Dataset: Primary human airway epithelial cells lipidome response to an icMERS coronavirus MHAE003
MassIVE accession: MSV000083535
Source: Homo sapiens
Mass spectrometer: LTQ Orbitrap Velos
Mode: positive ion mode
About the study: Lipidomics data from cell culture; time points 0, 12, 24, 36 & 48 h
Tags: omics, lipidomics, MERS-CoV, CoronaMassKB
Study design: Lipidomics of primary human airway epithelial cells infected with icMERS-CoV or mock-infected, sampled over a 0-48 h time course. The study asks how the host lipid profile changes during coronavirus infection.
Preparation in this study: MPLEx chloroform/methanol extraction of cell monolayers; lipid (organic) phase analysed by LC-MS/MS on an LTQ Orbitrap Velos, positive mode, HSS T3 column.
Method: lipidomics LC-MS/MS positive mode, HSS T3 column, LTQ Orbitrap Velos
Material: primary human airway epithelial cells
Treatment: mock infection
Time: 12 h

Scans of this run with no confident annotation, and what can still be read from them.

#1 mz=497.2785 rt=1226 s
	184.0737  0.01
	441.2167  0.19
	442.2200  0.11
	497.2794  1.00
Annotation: Mass differences fit C4H8 to 441.2167. Tentatively Cc1c(C)c(S(=O)(=O)NC(N)=NCCCC(N)C(=O)OC(C)(C)C)c(C)c2c1OC(C)(C)CC2 (C24H40N4O5S, [M+H]+).
Ranked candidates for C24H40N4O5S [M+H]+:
  Cc1c(C)c(S(=O)(=O)NC(N)=NCCCC(N)C(=O)OC(C)(C)C)c(C)c2c1OC(C)(C)CC2: 0.56
  Cc1c(C)c(S(=O)(=O)NC(N)=NCCCCNC(=O)OC(C)(C)C)c(C)c2c1OC(C)(C)CC2: 0.05
  other: 0.39

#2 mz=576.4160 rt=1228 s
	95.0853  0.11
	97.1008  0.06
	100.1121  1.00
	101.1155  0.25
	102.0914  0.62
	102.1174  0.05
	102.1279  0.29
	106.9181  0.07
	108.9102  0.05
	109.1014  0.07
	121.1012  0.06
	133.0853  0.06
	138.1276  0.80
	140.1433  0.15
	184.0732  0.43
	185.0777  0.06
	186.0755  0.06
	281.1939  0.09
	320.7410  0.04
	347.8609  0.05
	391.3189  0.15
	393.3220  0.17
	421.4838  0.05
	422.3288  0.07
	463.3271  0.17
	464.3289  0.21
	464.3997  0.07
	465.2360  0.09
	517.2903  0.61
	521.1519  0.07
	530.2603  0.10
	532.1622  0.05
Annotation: Low-mass fragments fit 140.1433 C9H18N+, 138.1276 C9H16N+, 102.1279 C6H16N+, 100.1121 C6H14N+, 95.0853 C7H11+.

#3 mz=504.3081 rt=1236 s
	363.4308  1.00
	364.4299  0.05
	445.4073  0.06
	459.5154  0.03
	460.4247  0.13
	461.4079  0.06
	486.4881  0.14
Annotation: Composition C25H47NO7P+; not identified further. This scan alone may not settle the call. Much of the strong signal is not assigned to this ion.

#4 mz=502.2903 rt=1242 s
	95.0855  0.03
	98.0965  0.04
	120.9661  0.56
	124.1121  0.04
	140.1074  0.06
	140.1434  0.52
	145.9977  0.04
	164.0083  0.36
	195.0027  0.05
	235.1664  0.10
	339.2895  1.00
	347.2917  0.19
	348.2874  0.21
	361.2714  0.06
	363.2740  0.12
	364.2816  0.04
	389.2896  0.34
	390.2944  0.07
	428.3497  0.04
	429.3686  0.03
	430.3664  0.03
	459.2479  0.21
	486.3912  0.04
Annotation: Peaks explained: 339.2895 C21H39O3+, 140.1434 C9H18N+. C23H46NNaO7P+; most likely C23H46NO7P as [M+Na]+. No structure assigned.

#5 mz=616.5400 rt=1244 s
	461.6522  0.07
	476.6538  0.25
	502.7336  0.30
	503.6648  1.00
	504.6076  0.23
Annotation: Reads as inorganic or metal-containing ion. This scan alone may not settle the call.

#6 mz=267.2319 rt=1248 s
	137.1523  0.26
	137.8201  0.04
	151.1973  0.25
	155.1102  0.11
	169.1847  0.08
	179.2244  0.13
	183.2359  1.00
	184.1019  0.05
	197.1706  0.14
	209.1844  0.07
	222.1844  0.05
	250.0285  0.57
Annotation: Composition C17H31O2+; not identified further. This scan alone may not settle the call. Much of the strong signal is not assigned to this ion.

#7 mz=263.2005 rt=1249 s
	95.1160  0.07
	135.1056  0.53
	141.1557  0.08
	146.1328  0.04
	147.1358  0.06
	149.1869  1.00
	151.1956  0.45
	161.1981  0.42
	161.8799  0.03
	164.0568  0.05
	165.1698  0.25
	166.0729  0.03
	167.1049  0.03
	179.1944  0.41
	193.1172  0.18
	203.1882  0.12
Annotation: Composition C17H27O2+; not identified further. This scan alone may not settle the call. Much of the strong signal is not assigned to this ion.

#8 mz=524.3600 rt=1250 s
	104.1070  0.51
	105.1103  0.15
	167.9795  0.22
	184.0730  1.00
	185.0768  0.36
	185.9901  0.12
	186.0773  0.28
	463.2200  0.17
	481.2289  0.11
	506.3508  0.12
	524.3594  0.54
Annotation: Mass differences fit H2O to 506.3508. Tentative composition C26H53NO7P+. The selected precursor is its M+2 isotope peak.

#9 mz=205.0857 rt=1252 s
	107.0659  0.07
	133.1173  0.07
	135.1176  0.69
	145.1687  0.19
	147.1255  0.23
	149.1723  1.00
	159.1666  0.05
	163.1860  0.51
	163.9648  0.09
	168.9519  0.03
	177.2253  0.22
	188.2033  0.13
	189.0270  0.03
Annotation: Composition C12H13O3+; not identified further. This scan alone may not settle the call. Much of the strong signal is not assigned to this ion.

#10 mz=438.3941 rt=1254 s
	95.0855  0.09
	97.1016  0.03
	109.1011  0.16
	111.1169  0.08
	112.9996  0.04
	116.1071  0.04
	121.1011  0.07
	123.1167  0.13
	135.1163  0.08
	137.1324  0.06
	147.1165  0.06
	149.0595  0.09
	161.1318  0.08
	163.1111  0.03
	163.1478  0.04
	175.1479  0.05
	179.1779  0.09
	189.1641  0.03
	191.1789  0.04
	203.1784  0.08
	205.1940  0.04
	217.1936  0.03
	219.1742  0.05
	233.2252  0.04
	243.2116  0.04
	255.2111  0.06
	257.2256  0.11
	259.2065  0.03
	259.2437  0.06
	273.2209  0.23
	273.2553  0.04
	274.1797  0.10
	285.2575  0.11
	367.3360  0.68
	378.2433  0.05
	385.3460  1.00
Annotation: Fragments: 385.3460 C27H45O+, 367.3360 C27H43+, 109.1011 C8H13+. C27H52NO3+; most likely C27H48O3 as [M+NH4]+. No structure assigned. Class: Steroids and steroid derivatives.
Ranked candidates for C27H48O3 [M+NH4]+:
  Cholestane-3,5,6-triol, CC(C)CCCC(C)C1CCC2C3CC(O)C4(O)CC(O)CCC4(C)C3CCC12C: 0.07
  5beta-Cholestane-3beta,7alpha,25-triol, CC(CCCC(C)(C)O)C1CCC2C3C(O)CC4CC(O)CCC4(C)C3CCC12C: 0.04
  5beta-cholestane-3alpha,7alpha,12alpha-triol, CC(C)CCCC(C)C1CCC2C3C(O)CC4CC(O)CCC4(C)C3CC(O)C12C: 0.04
  other: 0.85

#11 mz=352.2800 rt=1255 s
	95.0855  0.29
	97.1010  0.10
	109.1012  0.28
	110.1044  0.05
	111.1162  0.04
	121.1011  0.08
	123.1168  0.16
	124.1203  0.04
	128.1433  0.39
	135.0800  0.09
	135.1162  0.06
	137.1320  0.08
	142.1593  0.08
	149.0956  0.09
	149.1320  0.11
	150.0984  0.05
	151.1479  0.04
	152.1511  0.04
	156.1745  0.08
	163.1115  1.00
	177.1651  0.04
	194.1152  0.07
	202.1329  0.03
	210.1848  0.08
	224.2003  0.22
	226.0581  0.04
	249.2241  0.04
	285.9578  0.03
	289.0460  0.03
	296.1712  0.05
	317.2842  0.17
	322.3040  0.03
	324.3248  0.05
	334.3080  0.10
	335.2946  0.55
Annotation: Low-mass fragments fit 149.1320 C11H17+, 128.1433 C8H18N+, 123.1168 C9H15+, 109.1012 C8H13+, 95.0855 C7H11+.

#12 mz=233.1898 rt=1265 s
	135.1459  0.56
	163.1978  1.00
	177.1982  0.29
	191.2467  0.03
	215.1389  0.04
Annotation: Tentative composition C16H25O+. This scan alone may not settle the call. Much of the strong signal is not assigned to this ion.

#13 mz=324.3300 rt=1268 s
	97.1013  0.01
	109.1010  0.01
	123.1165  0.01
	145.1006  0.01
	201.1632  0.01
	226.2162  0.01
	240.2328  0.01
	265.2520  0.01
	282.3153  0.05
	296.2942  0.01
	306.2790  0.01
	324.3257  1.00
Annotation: Low-mass fragments fit 123.1165 C9H15+, 109.1010 C8H13+, 97.1013 C7H13+.

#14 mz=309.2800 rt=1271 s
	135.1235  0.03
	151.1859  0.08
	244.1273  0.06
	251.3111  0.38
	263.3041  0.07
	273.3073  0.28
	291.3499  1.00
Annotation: Tentative composition C20H37O2+. Another ion of the same compound would help confirm this. Much of the strong signal is not assigned to this ion.

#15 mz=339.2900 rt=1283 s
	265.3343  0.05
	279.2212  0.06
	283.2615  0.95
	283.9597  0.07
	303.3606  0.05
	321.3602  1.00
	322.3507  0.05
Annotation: Composition C21H39O3+; not identified further. This scan alone may not settle the call. Much of the strong signal is not assigned to this ion.

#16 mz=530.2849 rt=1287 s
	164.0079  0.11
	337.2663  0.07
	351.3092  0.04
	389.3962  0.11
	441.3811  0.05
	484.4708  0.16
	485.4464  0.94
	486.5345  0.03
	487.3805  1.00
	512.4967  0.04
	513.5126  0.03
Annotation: Composition C24H46NNaO8P+; not identified further. This scan alone may not settle the call. Much of the strong signal is not assigned to this ion.
